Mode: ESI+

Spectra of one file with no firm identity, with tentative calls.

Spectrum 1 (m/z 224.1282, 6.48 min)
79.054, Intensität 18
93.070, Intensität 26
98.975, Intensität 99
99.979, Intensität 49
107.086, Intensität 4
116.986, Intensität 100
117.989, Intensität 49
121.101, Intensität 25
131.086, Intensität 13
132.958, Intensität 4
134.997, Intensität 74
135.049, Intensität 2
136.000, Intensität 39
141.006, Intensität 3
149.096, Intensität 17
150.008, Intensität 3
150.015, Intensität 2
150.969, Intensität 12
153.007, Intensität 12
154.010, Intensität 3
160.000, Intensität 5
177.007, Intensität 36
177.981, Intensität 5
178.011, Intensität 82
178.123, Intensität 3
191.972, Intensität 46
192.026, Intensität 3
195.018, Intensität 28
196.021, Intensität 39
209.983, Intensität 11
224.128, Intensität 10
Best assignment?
Tentative composition C12H18NO3+. Much of the strong signal is not assigned to this ion.

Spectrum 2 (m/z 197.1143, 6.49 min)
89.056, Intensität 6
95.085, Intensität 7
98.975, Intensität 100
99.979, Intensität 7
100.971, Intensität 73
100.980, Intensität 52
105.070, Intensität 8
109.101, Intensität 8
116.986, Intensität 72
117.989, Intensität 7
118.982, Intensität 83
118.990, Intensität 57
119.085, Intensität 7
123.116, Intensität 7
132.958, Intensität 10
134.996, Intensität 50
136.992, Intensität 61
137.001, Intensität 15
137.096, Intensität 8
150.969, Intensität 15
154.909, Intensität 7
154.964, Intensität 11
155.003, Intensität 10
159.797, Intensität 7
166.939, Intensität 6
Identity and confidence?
Formula: undetermined. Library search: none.

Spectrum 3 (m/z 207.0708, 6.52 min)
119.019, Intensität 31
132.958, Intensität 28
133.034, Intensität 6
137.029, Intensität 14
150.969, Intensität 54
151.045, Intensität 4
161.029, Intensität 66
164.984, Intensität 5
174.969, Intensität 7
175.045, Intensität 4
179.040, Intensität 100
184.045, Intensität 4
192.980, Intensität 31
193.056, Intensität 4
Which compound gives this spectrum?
Losses from the precursor: C2H4 to 179.040, C2H6O to 161.029. Formula: undetermined. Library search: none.

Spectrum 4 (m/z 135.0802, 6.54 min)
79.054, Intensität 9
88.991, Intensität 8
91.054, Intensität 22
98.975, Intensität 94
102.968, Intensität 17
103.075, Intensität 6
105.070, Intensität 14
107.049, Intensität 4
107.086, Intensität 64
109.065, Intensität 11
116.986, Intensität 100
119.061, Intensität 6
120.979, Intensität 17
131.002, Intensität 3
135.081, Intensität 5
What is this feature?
Tentative composition C9H11O+. Much of the strong signal is not assigned to this ion.

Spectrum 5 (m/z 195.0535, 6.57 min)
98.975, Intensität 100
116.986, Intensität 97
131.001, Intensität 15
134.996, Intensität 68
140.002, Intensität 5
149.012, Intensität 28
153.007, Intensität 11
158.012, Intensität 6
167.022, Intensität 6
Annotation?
Probably not a sample metabolite as such: calcium adduct ion, CaC5H15O5+.

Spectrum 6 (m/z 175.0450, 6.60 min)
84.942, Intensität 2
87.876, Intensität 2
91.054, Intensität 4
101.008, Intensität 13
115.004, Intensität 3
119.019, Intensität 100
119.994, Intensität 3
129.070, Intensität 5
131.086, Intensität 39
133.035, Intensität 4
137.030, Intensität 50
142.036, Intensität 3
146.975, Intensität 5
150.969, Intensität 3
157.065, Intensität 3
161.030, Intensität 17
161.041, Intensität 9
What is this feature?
Low-mass fragments fit 129.070 C10H9+. Formula: undetermined. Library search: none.

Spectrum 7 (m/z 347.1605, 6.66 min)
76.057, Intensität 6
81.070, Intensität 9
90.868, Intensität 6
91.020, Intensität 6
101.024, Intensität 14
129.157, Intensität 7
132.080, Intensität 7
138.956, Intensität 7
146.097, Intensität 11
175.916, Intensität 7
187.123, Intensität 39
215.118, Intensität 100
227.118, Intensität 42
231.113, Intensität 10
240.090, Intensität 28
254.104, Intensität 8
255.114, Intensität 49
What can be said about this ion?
Losses from the precursor: C5H8O4 to 215.118. Candidate ion formulas, none certain: C18H23N2O5+ (78% of fragment height). If right, neutral C18H22N2O5, [M+H]+. If C18H23N2O5+: main product ions: 255.114 C15H15N2O2+, 231.113 C13H15N2O2+, 227.118 C14H15N2O+, 215.118 C13H15N2O+, 187.123 C12H15N2+, 146.097 C10H12N+, 132.080 C9H10N+, 101.024 C4H5O3+, 81.070 C6H9+. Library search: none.

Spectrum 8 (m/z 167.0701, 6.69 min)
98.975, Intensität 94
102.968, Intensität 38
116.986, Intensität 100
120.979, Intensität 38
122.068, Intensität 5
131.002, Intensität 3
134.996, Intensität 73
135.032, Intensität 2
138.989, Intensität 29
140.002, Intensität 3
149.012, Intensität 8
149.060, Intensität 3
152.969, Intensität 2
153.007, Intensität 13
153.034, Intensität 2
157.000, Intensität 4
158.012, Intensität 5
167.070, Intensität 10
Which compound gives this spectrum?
Likely formula C9H10O3 ([M+H]+, ion C9H11O3+). Much of the strong signal is not assigned to this ion.

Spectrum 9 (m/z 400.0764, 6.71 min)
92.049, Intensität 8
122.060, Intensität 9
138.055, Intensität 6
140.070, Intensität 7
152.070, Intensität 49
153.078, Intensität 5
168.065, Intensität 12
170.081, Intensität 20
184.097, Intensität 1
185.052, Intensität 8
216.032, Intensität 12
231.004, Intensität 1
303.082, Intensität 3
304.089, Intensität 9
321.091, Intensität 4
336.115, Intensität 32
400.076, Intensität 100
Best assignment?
[M+H]+ of C16H15F2N3O5S, probably COc1ccnc(CS(=O)(=O)c2nc3ccc(OC(F)F)cc3[nH]2)c1OC. Class: Benzimidazoles.
Structure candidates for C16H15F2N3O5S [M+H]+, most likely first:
COc1ccnc(CS(=O)(=O)c2nc3ccc(OC(F)F)cc3[nH]2)c1OC (80%)
other (20%)
Peaks:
92.049: C6H6N+
122.060: C7H8NO+
138.055: C7H8NO2+ (piece *c1nccc(OC)c1OC)
140.070: C7H10NO2+ (piece *c1nccc(OC)c1OC)
152.070: C8H10NO2+ (piece *Cc1nccc(OC)c1OC)
216.032: C8H10NO4S+ (piece *S(=O)(=O)Cc1nccc(OC)c1OC)
304.089: C15H12F2N3O2+
336.115: C16H16F2N3O3+
400.076: C16H16F2N3O5S+ precursor

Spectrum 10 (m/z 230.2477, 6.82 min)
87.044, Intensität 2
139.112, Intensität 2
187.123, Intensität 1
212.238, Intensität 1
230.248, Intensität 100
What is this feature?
Tentative composition C14H32NO+.

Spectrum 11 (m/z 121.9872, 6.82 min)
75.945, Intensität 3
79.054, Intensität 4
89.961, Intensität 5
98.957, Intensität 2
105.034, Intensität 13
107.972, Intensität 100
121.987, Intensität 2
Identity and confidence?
Reads as inorganic or metal-containing ion.

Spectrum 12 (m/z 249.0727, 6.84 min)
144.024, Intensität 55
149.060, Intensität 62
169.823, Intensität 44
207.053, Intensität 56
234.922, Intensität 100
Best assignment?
The ion is C11H14NaO5+. Another ion of the same compound would help confirm this.

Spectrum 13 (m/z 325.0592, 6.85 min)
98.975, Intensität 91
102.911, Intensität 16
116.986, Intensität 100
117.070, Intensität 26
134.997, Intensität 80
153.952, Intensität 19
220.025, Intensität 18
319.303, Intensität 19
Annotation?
Low-mass fragments fit 117.070 C9H9+. Candidate ion formulas, none certain: C12H13N4O5S+ (75% of fragment height). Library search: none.

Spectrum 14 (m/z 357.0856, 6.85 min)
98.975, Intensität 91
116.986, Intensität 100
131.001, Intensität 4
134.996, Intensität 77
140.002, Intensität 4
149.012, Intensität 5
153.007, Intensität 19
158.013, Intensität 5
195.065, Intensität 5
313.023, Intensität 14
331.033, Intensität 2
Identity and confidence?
Probably not a sample metabolite as such: calcium adduct ion, CaC14H21O8+.

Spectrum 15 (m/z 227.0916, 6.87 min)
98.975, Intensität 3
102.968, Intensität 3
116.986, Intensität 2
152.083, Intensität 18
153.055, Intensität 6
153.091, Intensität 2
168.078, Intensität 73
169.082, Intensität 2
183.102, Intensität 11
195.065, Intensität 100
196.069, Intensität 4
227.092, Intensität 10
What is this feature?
[M+H]+ of C11H14O5, probably Methyl 3,4,5-trimethoxybenzoate, COC(=O)c1cc(OC)c(OC)c(OC)c1. Class: Benzene and substituted derivatives.
Structure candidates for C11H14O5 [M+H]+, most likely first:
Methyl 3,4,5-trimethoxybenzoate, COC(=O)c1cc(OC)c(OC)c(OC)c1 (72%)
COC=C1C=C(OC)C(OC)=C1C(=O)OC (5%)
other (23%)
Peaks:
152.083: C9H12O2+•
153.055: C8H9O3+
168.078: C9H12O3+•
183.102: C10H15O3+
195.065: C10H11O4+
227.092: C11H15O5+ precursor

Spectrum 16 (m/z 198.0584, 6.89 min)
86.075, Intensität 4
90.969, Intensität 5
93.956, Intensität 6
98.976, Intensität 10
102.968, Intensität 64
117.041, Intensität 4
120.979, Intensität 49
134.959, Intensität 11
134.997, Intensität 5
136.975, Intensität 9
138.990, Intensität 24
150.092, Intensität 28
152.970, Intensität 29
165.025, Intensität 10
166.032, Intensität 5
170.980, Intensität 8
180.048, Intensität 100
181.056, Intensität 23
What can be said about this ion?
Likely formula C9H11NO2S ([M+H]+, ion C9H12NO2S+). Much of the strong signal is not assigned to this ion.
